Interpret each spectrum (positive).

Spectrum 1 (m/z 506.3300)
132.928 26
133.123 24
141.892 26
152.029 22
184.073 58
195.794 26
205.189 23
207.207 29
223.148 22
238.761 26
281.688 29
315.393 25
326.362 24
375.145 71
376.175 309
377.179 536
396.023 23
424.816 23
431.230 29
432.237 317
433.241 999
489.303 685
Precursor loses NH3 to 489.303. No formula scored well. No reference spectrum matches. RT 6.0 min.

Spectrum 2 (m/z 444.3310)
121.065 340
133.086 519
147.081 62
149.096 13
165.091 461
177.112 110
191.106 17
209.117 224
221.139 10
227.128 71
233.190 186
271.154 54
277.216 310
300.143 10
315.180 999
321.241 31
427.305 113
Likely CC(C)(C)CC(C)(C)c1ccc(OCCOCCOCCOCCOCCO)cc1 (C24H42O6, [M+NH4]+). Class: Benzene and substituted derivatives. RT 6.1 min.
Annotated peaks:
  427.305 = C24H43O6+
  315.180 = C16H27O6+ (*c1ccc(OCCOCCOCCOCCOCCO)cc1)
  271.154 = C14H23O5+
  233.190 = C16H25O+ (*CCOc1ccc(C(C)(C)CC(C)(C)C)cc1)
  227.128 = C12H19O4+
  209.117 = C12H17O3+
  165.091 = C10H13O2+
  147.081 = C10H11O+
  121.065 = C8H9O+
Candidates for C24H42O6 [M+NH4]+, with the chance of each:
  CC(C)(C)CC(C)(C)c1ccc(OCCOCCOCCOCCOCCO)cc1, p=71%
  CCCCCC(C)(C)c1ccc(OCCOCCOCCOCCOCCO)cc1, p=4%
  not listed, p=25%

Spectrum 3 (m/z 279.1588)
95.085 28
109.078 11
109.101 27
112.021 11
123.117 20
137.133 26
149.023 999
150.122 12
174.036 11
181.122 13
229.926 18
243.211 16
Tentatively Dibutyl phthalate, CCCCOC(=O)c1ccccc1C(=O)OCCCC or a related isomer (C16H22O4, [M+H]+). Class: Benzene and substituted derivatives. RT 6.2 min.
Annotated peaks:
  149.023 = C8H5O3+
Candidates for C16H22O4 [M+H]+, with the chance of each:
  Dibutyl phthalate, CCCCOC(=O)c1ccccc1C(=O)OCCCC, p=52%
  Diisobutyl phthalate, CC(C)COC(=O)c1ccccc1C(=O)OCC(C)C, p=7%
  MEHP, CCCCC(CC)COC(=O)c1ccccc1C(=O)O, p=5%
  not listed, p=36%

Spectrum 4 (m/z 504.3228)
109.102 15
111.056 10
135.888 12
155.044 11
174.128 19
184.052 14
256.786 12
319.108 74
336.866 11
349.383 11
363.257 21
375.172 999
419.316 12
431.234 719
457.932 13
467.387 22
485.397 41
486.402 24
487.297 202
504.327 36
Tentative composition C29H47NO4P+. RT 6.2 min.
Annotated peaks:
  504.327 = precursor
  487.297 = C29H44O4P+
  431.234 = C25H36O4P+
  375.172 = C21H28O4P+
Candidates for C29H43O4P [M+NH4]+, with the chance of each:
  CC(C)(C)c1cc2c(c(C(C)(C)C)c1)OP(=O)(O)Oc1c(cc(C(C)(C)C)cc1C(C)(C)C)C2, p=47%
  not listed, p=53%

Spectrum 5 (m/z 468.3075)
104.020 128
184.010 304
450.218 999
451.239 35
Ion formula C22H47NO7P+; adduct and structure open. This scan alone may not settle the call. Some main peaks are unassigned, so the spectrum may be mixed. RT 6.3 min.

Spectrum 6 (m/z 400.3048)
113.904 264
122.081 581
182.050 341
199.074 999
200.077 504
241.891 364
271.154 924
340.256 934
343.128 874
Tentative composition C22H42NO5+. RT 6.3 min.

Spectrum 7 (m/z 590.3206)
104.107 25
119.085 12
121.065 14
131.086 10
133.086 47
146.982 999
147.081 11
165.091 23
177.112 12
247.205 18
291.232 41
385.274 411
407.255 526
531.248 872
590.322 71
Probably LPC 22:6, C30H50NO7P, as [M+Na]+. RT 6.4 min.
Annotated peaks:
  590.322 = precursor
  531.248 = C27H41NaO7P+
  385.274 = C25H37O3+
  291.232 = C19H31O2+
  146.982 = C2H5NaO4P+

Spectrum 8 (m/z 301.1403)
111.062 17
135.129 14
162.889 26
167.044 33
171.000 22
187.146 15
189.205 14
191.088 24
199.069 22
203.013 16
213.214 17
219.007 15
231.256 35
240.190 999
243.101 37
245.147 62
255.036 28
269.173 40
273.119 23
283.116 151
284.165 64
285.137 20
Ion formula C16H22NaO4+; adduct and structure open. This ion alone may not settle the call. Some main peaks are unassigned, so the spectrum may be mixed. RT 6.4 min.

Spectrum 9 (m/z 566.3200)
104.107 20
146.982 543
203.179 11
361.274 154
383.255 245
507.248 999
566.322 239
Probably LPC 20:4, C28H50NO7P, as [M+Na]+. RT 6.5 min.
Annotated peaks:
  566.322 = precursor
  507.248 = C25H41NaO7P+
  361.274 = C23H37O3+
  146.982 = C2H5NaO4P+

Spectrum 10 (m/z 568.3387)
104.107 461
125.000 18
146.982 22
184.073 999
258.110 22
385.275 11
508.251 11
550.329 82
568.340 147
Probably LPC 22:6, C30H50NO7P, as [M+H]+. RT 6.6 min.
Annotated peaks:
  568.340 = precursor
  550.329 = C30H49NO6P+
  184.073 = C5H15NO4P+
  104.107 = C5H14NO+

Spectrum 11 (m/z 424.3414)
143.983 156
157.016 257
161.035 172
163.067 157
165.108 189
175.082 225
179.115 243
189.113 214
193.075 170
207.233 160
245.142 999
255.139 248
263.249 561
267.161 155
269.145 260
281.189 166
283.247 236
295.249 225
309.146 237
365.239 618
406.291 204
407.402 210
Tentative composition C25H46NO4+. This scan alone may not settle the call. RT 6.6 min.

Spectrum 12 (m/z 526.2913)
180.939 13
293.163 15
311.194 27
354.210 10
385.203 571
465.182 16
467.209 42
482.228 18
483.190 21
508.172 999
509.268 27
Tentative composition C27H45NO7P+. This scan alone may not settle the call. Some main peaks are unassigned, so the spectrum may be mixed. RT 6.7 min.

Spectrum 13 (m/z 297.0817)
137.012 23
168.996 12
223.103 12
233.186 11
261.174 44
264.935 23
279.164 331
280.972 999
Likely siloxane background ion. This scan alone may not settle the call. RT 6.7 min.

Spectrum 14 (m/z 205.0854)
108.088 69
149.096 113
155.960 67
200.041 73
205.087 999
Tentative composition C12H13O3+. RT 6.8 min.

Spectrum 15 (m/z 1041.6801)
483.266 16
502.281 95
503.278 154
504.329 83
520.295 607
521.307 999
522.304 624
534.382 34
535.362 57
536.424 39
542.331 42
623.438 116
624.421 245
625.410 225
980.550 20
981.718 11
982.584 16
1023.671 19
Tentative composition C52H101N2O14P2+. The selected precursor is its M+2 isotope peak. RT 6.9 min.

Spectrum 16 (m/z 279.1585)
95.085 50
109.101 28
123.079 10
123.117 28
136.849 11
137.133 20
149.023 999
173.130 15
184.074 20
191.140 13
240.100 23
Tentatively Dibutyl phthalate, CCCCOC(=O)c1ccccc1C(=O)OCCCC or a related isomer (C16H22O4, [M+H]+). Class: Benzene and substituted derivatives. RT 6.9 min.
Annotated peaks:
  149.023 = C8H5O3+
  95.085 = C7H11+
Candidates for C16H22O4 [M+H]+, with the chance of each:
  Dibutyl phthalate, CCCCOC(=O)c1ccccc1C(=O)OCCCC, p=52%
  Diisobutyl phthalate, CC(C)COC(=O)c1ccccc1C(=O)OCC(C)C, p=7%
  MEHP, CCCCC(CC)COC(=O)c1ccccc1C(=O)O, p=5%
  not listed, p=36%

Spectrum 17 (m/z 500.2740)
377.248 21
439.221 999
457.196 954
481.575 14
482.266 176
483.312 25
Lipid LPE 18:2 (C23H44NO7P, [M+Na]+); chains and positions are not fixed. This scan alone may not settle the call. RT 7.0 min.
Annotated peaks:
  482.266 = C23H42NNaO6P+
  439.221 = C21H37NaO6P+

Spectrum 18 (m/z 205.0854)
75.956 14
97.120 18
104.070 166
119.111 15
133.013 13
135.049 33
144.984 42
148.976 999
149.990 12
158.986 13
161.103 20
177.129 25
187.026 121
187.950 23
Tentative composition C12H13O3+. This scan alone may not settle the call. Some main peaks are unassigned, so the spectrum may be mixed. RT 7.1 min.

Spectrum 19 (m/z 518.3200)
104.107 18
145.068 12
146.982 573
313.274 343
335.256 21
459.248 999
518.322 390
Tentatively the lipid LPC 16:0 (C24H50NO7P, [M+Na]+). RT 7.2 min.
Annotated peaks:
  518.322 = precursor
  459.248 = C21H41NaO7P+
  313.274 = C19H37O3+
  146.982 = C2H5NaO4P+

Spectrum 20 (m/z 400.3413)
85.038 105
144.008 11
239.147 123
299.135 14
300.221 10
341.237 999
Tentative composition C23H46NO4+. Some main peaks are unassigned, so the spectrum may be mixed. RT 7.2 min.

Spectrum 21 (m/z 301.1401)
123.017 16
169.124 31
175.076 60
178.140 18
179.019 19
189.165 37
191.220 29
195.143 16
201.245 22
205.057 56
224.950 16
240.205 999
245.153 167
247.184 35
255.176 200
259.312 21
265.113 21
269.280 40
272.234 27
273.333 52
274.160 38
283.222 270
Ion formula C16H22NaO4+; adduct and structure open. This ion alone may not settle the call. RT 7.4 min.

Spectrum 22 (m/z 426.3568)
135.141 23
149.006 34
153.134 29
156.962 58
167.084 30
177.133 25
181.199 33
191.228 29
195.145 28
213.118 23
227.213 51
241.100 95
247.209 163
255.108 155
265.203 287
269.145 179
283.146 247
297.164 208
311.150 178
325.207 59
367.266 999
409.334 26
Tentative composition C25H48NO4+. This scan alone may not settle the call. Some main peaks are unassigned, so the spectrum may be mixed. RT 7.5 min.

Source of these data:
Sample origin: Homo sapiens
Instrument: LTQ Velos ETD
Preparation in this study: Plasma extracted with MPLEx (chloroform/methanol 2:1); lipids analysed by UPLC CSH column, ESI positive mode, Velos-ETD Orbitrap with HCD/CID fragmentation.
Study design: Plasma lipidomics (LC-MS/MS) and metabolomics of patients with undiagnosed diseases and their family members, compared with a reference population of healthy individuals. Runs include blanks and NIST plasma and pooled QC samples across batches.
Sample: clinical group: undiagnosed disease network participant (proband or relative); material: blood plasma; method: LC-MS/MS lipidomics, positive mode
Dataset: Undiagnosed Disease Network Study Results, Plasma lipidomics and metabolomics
